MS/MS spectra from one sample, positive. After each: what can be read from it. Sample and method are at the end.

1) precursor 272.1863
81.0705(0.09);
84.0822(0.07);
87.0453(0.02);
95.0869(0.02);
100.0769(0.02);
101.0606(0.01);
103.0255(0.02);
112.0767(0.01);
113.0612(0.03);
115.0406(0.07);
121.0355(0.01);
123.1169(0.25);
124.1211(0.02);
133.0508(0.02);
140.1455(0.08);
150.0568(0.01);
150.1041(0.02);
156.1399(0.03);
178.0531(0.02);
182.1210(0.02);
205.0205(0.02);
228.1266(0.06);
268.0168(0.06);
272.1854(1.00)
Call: Best ion formula, uncertain: C14H26NO4+. Observed at 115 s.

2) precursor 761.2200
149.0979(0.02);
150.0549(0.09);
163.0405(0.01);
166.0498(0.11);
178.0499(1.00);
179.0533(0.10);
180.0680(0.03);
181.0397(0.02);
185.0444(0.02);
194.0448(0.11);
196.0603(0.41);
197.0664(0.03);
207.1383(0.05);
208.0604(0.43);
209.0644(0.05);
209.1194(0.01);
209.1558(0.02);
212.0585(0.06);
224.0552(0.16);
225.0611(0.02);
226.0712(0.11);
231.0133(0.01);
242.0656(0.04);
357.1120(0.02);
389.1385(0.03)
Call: Best ion formula, uncertain: C34H40NaO18+. What was isolated is the M+2 isotope of that ion. Observed at 116 s.

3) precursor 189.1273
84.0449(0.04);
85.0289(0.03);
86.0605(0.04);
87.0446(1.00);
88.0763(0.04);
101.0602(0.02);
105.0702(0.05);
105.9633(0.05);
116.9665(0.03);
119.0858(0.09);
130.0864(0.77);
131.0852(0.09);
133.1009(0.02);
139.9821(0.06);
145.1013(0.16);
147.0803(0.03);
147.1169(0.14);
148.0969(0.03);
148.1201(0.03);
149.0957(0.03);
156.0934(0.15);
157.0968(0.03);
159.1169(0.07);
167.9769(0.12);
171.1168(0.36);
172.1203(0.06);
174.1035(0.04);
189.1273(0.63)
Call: Composition C13H17O+; not identified further. This scan alone may not settle the call. Much of the strong signal is not assigned to this ion. Observed at 117 s.

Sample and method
Organism: Zea mays
Mass spectrometer: Q-Exactive
This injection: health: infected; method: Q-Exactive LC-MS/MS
Study: 3D-Maize I
Keywords: Maize, Metabolomics, LC-MS/MS
Repository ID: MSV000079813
